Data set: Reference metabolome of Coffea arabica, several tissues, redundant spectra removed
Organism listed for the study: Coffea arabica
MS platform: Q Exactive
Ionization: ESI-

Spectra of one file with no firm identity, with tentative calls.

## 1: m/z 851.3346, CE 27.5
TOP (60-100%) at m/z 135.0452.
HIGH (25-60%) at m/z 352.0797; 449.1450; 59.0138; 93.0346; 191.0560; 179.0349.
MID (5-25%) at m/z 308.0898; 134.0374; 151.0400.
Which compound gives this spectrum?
By mass alone: 93.0346 C6H5O-, 59.0138 C2H3O2-. Possible markers: 93.0346 (phenolate). No confident formula. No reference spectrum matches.

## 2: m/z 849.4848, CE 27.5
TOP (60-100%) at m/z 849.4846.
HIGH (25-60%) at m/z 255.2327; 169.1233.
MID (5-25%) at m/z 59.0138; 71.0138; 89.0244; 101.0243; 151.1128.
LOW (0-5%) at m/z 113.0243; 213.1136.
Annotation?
Ion C42H73O17-, likely [M-H]- of C42H74O17; structure open.
Fragment ions: m/z 59.0138 C2H3O2- | m/z 71.0138 C3H3O2- | m/z 89.0244 C3H5O3- | m/z 101.0243 C4H5O3- | m/z 113.0243 C5H5O3- | m/z 151.1128 C10H15O- | m/z 169.1233 C10H17O2- | m/z 213.1136 C11H17O4- | m/z 255.2327 C16H31O2- | m/z 849.4846 precursor

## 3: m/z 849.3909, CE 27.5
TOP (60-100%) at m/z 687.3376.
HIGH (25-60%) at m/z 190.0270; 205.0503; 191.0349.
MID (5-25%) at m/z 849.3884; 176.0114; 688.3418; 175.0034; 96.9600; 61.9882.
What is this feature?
Losses from the precursor: C6H10O5 to 687.3376. No confident formula. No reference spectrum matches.

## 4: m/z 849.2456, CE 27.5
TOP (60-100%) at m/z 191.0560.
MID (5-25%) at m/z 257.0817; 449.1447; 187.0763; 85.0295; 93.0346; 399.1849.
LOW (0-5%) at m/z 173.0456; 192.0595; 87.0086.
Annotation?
By mass alone: 93.0346 C6H5O-, 85.0295 C4H5O2-. No confident formula. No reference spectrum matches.

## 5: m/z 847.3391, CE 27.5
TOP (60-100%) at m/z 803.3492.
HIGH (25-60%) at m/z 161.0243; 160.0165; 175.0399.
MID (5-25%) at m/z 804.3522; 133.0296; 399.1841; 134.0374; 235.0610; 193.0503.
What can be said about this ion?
Ion C42H55O18-, likely [M-H]- of C42H56O18; structure open.
Fragment ions: m/z 133.0296 C8H5O2- | m/z 134.0374 C8H6O2-• | m/z 161.0243 C9H5O3- | m/z 175.0399 C10H7O3- | m/z 193.0503 C10H9O4- | m/z 235.0610 C12H11O5- | m/z 803.3492 C41H55O16-

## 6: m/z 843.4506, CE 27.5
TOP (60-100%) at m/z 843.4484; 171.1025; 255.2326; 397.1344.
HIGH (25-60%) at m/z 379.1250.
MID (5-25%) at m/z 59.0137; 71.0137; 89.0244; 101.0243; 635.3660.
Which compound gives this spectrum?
By mass alone: 101.0243 C4H5O3-, 89.0244 C3H5O3-, 71.0137 C3H3O2-, 59.0137 C2H3O2-. Possible markers: 89.0244 (lactate). No confident formula. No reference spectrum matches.

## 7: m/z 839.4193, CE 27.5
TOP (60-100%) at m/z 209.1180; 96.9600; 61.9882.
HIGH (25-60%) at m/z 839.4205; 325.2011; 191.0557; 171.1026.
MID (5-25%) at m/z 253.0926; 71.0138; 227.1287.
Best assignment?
By mass alone: 171.1026 C9H15O3-, 71.0138 C3H3O2-. No confident formula. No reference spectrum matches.

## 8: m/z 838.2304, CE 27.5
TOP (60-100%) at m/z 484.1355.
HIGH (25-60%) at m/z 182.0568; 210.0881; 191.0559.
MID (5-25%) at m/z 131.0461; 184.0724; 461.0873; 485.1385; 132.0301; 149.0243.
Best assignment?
By mass alone: 149.0243 C8H5O3-. No confident formula. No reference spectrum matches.

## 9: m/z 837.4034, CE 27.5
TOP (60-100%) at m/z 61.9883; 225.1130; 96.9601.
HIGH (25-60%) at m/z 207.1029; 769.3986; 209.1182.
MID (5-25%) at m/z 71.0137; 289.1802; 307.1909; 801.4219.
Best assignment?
By mass alone: 71.0137 C3H3O2-. No confident formula. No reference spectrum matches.

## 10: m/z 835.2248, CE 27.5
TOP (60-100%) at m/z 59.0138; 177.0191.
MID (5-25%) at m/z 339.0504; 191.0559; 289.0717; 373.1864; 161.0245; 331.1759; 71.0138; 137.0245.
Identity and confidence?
By mass alone: 71.0138 C3H3O2-, 59.0138 C2H3O2-. No confident formula. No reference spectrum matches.

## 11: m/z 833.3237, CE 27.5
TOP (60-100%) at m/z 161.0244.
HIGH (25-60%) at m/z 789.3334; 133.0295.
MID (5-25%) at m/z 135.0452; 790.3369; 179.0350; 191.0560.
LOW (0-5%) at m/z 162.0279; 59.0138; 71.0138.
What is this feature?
Tentative composition C41H53O18-.
Fragment ions: m/z 133.0295 C8H5O2- | m/z 135.0452 C8H7O2- | m/z 161.0244 C9H5O3- | m/z 179.0350 C9H7O4- | m/z 191.0560 C7H11O6- | m/z 789.3334 C40H53O16-

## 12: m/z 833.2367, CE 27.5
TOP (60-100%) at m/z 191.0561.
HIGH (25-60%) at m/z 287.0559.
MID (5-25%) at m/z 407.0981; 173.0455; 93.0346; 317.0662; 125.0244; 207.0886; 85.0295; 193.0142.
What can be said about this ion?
Tentative composition C35H45O23-.
Fragment ions: m/z 85.0295 C4H5O2- | m/z 93.0346 C6H5O- | m/z 125.0244 C6H5O3- | m/z 173.0455 C7H9O5- | m/z 191.0561 C7H11O6- | m/z 193.0142 C9H5O5- | m/z 207.0886 C8H15O6- | m/z 287.0559 C15H11O6- | m/z 317.0662 C16H13O7- | m/z 407.0981 C19H19O10-

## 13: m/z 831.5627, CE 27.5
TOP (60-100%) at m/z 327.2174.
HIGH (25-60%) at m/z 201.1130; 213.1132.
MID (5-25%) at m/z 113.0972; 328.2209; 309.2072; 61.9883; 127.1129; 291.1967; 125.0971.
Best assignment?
By mass alone: 127.1129 C8H15O-, 125.0971 C8H13O-, 113.0972 C7H13O-. No confident formula. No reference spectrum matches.

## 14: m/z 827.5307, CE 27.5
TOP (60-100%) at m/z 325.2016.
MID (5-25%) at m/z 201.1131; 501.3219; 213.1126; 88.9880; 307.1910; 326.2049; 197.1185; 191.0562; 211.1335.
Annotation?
No confident formula. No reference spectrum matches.

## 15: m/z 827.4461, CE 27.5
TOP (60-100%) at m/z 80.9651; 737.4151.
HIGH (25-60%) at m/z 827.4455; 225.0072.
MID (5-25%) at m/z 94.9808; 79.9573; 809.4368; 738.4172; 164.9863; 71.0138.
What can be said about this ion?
Losses from the precursor: H2O to 809.4368. By mass alone: 71.0138 C3H3O2-. No confident formula. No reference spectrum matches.
